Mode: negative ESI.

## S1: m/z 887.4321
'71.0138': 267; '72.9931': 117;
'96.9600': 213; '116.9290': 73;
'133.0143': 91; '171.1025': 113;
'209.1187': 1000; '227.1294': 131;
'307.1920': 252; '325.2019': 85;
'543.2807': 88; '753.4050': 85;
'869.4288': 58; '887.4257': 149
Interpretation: Small ions: 72.9931 C2HO3-, 71.0138 C3H3O2-. Collision energy 27.5.

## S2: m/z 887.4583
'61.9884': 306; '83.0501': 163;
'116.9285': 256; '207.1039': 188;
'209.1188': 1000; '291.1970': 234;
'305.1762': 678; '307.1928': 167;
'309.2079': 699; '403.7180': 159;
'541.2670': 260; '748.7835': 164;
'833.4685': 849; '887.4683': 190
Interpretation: Small ions: 83.0501 C5H7O-. Collision energy 27.5.

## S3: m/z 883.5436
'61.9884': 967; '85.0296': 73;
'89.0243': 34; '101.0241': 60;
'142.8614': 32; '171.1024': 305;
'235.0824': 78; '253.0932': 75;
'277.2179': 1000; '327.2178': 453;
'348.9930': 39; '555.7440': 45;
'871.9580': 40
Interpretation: Small ions: 101.0241 C4H5O3-, 85.0296 C4H5O2-. Collision energy 27.5.

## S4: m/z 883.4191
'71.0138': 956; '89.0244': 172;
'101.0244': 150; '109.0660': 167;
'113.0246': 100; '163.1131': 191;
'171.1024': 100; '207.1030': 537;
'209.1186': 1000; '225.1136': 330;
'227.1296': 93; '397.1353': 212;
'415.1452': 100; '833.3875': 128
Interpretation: Small ions: 163.1131 C11H15O-, 113.0246 C5H5O3-, 109.0660 C7H9O-, 101.0244 C4H5O3-, 89.0244 C3H5O3-, 71.0138 C3H3O2-. Possible markers: 89.0244 (lactate). Collision energy 27.5.

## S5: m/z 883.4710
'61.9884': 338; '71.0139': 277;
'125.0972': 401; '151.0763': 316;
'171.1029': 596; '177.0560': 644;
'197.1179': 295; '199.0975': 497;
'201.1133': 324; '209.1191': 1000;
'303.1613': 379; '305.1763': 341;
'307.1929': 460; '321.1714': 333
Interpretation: Small ions: 171.1029 C9H15O3-, 125.0972 C8H13O-, 71.0139 C3H3O2-. Collision energy 27.5.

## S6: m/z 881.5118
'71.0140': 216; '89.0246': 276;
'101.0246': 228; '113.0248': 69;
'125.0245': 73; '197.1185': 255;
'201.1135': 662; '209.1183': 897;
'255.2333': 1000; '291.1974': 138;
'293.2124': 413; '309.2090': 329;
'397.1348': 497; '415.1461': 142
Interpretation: Small ions: 125.0245 C6H5O3-, 113.0248 C5H5O3-, 101.0246 C4H5O3-, 89.0246 C3H5O3-, 71.0140 C3H3O2-. Possible markers: 89.0246 (lactate). Collision energy 27.5.

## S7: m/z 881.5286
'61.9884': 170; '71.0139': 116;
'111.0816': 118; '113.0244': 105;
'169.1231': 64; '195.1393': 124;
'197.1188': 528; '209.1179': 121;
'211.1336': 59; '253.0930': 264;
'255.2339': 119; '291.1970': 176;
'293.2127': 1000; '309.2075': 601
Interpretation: Small ions: 113.0244 C5H5O3-, 111.0816 C7H11O-, 71.0139 C3H3O2-. Collision energy 27.5.

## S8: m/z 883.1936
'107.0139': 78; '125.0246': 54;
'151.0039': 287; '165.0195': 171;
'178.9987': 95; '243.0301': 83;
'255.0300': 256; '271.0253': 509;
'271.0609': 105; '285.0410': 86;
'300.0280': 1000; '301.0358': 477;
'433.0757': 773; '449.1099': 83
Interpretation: Best ion formula, uncertain: C41H39O22-. Confidence 0.71. Collision energy 27.5.
Peaks: 125.0246 = C6H5O3- | 165.0195 = C8H5O4- | 243.0301 = C13H7O5- | 271.0609 = C15H11O5- | 285.0410 = C15H9O6- | 300.0280 = C15H8O7-• | 301.0358 = C15H9O7- | 449.1099 = C21H21O11-

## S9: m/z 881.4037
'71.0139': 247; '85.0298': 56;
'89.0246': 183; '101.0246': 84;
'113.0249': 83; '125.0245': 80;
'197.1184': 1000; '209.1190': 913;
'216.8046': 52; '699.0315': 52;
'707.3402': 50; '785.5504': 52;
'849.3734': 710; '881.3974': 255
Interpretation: Small ions: 125.0245 C6H5O3-, 113.0249 C5H5O3-, 101.0246 C4H5O3-, 89.0246 C3H5O3-, 85.0298 C4H5O2-, 71.0139 C3H3O2-. Possible markers: 89.0246 (lactate). Collision energy 27.5.

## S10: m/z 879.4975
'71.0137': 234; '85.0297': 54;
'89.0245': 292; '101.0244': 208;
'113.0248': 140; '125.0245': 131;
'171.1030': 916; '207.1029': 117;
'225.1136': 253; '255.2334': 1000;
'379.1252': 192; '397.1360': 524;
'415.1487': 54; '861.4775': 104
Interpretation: Ion C43H75O18-, likely [M-H]- of C43H76O18; structure open. Confidence 0.86. Collision energy 27.5.
Peaks: 71.0137 = C3H3O2- | 85.0297 = C4H5O2- | 89.0245 = C3H5O3- | 101.0244 = C4H5O3- | 113.0248 = C5H5O3- | 125.0245 = C6H5O3- | 171.1030 = C9H15O3- | 207.1029 = C12H15O3- | 225.1136 = C12H17O4- | 255.2334 = C16H31O2- | 379.1252 = C15H23O11- | 397.1360 = C15H25O12- | 415.1487 = C33H19-

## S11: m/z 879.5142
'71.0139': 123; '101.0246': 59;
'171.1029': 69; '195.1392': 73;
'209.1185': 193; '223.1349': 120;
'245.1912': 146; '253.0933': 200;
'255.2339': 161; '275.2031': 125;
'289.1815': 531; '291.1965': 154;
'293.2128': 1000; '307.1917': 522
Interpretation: Small ions: 171.1029 C9H15O3-, 101.0246 C4H5O3-, 71.0139 C3H3O2-. Collision energy 27.5.

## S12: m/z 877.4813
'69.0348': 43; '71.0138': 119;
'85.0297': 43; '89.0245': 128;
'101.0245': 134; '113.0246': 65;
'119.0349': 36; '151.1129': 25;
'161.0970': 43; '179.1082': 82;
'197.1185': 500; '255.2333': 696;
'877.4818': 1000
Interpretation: Best ion formula, uncertain: C43H73O18-. Confidence 0.59. Collision energy 27.5.
Peaks: 69.0348 = C4H5O- | 71.0138 = C3H3O2- | 85.0297 = C4H5O2- | 89.0245 = C3H5O3- | 101.0245 = C4H5O3- | 113.0246 = C5H5O3- | 119.0349 = C4H7O4- | 161.0970 = C11H13O- | 179.1082 = C11H15O2- | 197.1185 = C11H17O3- | 255.2333 = C16H31O2- | 877.4818 = C43H73O18- (precursor)

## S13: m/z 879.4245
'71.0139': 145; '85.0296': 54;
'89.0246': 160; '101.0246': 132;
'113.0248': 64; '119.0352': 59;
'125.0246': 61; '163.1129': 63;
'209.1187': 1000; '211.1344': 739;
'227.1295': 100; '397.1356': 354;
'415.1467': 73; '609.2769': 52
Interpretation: Small ions: 163.1129 C11H15O-, 125.0246 C6H5O3-, 119.0352 C4H7O4-, 113.0248 C5H5O3-, 101.0246 C4H5O3-, 89.0246 C3H5O3-, 85.0296 C4H5O2-, 71.0139 C3H3O2-. Possible markers: 89.0246 (lactate). Collision energy 27.5.

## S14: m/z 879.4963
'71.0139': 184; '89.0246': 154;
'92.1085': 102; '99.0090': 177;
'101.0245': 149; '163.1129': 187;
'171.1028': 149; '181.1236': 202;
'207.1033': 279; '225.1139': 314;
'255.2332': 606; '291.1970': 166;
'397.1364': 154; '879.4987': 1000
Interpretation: Ion C43H75O18-, likely [M-H]- of C43H76O18; structure open. Confidence 0.88. Collision energy 27.5.
Peaks: 71.0139 = C3H3O2- | 89.0246 = C3H5O3- | 99.0090 = C4H3O3- | 101.0245 = C4H5O3- | 163.1129 = C11H15O- | 171.1028 = C9H15O3- | 181.1236 = C11H17O2- | 207.1033 = C12H15O3- | 225.1139 = C12H17O4- | 255.2332 = C16H31O2- | 291.1970 = C18H27O3- | 397.1364 = C15H25O12- | 879.4987 = C43H75O18- (precursor)

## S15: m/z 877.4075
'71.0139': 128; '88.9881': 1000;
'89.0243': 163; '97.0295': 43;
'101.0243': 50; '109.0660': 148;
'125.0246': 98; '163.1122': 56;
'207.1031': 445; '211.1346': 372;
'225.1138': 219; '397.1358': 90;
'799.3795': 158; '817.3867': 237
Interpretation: Best ion formula, uncertain: C41H65O20-. Confidence 0.76. Collision energy 27.5.
Peaks: 71.0139 = C3H3O2- | 88.9881 = C2HO4- | 89.0243 = C3H5O3- | 97.0295 = C5H5O2- | 101.0243 = C4H5O3- | 109.0660 = C7H9O- | 125.0246 = C6H5O3- | 163.1122 = C11H15O- | 207.1031 = C12H15O3- | 211.1346 = C12H19O3- | 225.1138 = C12H17O4- | 397.1358 = C15H25O12- | 799.3795 = C39H59O17- | 817.3867 = C39H61O18-

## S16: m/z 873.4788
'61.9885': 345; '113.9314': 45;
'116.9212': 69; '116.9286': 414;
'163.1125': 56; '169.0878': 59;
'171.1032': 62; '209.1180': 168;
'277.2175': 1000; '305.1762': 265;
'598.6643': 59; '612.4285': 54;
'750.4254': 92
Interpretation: Small ions: 171.1032 C9H15O3-, 169.0878 C9H13O3-. Collision energy 27.5.

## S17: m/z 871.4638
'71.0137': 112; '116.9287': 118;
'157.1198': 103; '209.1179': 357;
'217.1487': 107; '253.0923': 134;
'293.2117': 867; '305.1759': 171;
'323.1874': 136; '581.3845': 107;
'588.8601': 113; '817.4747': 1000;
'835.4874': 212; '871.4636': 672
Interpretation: Mass differences fit HCl to 835.4874. Small ions: 71.0137 C3H3O2-. Collision energy 27.5.

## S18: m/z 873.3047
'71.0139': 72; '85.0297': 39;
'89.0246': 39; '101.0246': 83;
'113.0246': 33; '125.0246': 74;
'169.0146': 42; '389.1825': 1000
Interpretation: Small ions: 125.0246 C6H5O3-, 101.0246 C4H5O3-, 71.0139 C3H3O2-. Collision energy 27.5.

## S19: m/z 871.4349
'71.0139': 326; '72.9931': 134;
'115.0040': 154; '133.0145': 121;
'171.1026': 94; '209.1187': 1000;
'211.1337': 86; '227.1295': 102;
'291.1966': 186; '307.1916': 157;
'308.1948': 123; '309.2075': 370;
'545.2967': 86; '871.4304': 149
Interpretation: Best ion formula, uncertain: C43H67O18-. Confidence 0.65. Collision energy 27.5.
Peaks: 71.0139 = C3H3O2- | 72.9931 = C2HO3- | 115.0040 = C4H3O4- | 133.0145 = C4H5O5- | 171.1026 = C9H15O3- | 209.1187 = C12H17O3- | 211.1337 = C12H19O3- | 227.1295 = C12H19O4- | 291.1966 = C18H27O3- | 307.1916 = C18H27O4- | 309.2075 = C18H29O4- | 545.2967 = C27H45O11- | 871.4304 = C43H67O18- (precursor)

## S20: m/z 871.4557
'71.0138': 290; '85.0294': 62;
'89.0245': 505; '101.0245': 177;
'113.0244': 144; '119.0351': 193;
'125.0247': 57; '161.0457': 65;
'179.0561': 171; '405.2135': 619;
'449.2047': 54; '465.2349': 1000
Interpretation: Small ions: 125.0247 C6H5O3-, 113.0244 C5H5O3-, 101.0245 C4H5O3-, 89.0245 C3H5O3-, 85.0294 C4H5O2-, 71.0138 C3H3O2-. Possible markers: 89.0245 (lactate). Collision energy 27.5.

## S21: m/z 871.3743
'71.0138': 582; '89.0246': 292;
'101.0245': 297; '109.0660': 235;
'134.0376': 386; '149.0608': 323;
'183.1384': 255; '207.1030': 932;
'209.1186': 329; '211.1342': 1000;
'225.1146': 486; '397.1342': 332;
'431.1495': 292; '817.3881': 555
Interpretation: Small ions: 109.0660 C7H9O-, 101.0245 C4H5O3-, 89.0246 C3H5O3-, 71.0138 C3H3O2-. Possible markers: 89.0246 (lactate). Collision energy 27.5.

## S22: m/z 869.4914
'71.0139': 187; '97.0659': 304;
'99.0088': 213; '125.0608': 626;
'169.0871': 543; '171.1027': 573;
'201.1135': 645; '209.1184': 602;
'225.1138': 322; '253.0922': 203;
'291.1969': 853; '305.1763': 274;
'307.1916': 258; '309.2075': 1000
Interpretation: Small ions: 171.1027 C9H15O3-, 125.0608 C7H9O2-, 99.0088 C4H3O3-, 97.0659 C6H9O-, 71.0139 C3H3O2-. Collision energy 27.5.

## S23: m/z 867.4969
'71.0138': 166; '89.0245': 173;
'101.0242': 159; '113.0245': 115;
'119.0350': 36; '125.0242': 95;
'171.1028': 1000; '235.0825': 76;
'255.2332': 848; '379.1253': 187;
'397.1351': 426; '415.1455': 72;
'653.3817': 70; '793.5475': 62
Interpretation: Best ion formula, uncertain: C42H75O18-. Confidence 0.81. Collision energy 27.5.
Peaks: 71.0138 = C3H3O2- | 89.0245 = C3H5O3- | 101.0242 = C4H5O3- | 113.0245 = C5H5O3- | 125.0242 = C6H5O3- | 171.1028 = C9H15O3- | 235.0825 = C9H15O7- | 255.2332 = C16H31O2- | 379.1253 = C15H23O11- | 397.1351 = C15H25O12- | 415.1455 = C15H27O13-

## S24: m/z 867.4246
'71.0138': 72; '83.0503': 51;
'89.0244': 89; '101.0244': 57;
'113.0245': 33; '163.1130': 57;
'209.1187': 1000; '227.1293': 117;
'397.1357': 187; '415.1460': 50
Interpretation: Small ions: 163.1130 C11H15O-, 101.0244 C4H5O3-, 89.0244 C3H5O3-, 83.0503 C5H7O-, 71.0138 C3H3O2-. Collision energy 27.5.

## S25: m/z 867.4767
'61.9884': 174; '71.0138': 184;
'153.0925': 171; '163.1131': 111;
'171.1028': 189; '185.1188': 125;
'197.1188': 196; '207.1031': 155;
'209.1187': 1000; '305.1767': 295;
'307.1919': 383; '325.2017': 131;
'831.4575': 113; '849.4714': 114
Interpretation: Mass differences fit 2 H2O to 831.4575. Small ions: 171.1028 C9H15O3-, 163.1131 C11H15O-, 153.0925 C9H13O2-, 71.0138 C3H3O2-. Collision energy 27.5.

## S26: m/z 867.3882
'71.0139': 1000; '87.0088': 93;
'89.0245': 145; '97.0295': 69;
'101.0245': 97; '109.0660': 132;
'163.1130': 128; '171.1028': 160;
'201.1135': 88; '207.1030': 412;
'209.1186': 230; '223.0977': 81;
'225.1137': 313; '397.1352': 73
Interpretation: Small ions: 171.1028 C9H15O3-, 163.1130 C11H15O-, 109.0660 C7H9O-, 101.0245 C4H5O3-, 97.0295 C5H5O2-, 89.0245 C3H5O3-, 87.0088 C3H3O3-, 71.0139 C3H3O2-. Collision energy 27.5.

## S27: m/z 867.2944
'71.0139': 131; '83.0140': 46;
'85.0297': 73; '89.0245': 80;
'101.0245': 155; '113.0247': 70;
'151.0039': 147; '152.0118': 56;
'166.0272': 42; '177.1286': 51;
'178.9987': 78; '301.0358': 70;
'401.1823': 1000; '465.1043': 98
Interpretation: Small ions: 113.0247 C5H5O3-, 101.0245 C4H5O3-, 89.0245 C3H5O3-, 85.0297 C4H5O2-, 71.0139 C3H3O2-. Collision energy 27.5.

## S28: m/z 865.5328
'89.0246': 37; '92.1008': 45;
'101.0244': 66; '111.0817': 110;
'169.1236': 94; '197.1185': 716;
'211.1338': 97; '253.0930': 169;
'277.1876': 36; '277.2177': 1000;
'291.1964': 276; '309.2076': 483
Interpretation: Small ions: 169.1236 C10H17O2-, 111.0817 C7H11O-, 101.0244 C4H5O3-. Collision energy 27.5.

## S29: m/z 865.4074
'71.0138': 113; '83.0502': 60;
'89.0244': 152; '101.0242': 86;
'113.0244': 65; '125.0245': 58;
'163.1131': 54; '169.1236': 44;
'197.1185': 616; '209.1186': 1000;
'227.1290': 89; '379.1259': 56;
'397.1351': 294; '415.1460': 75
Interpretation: Small ions: 163.1131 C11H15O-, 125.0245 C6H5O3-, 113.0244 C5H5O3-, 101.0242 C4H5O3-, 89.0244 C3H5O3-, 83.0502 C5H7O-, 71.0138 C3H3O2-. Possible markers: 89.0244 (lactate). Collision energy 27.5.

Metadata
Organism listed for the study: Cercis glabra
Instrument: Q Exactive
Project: Reference metabolome of Cercis glabra, several tissues, redundant spectra removed
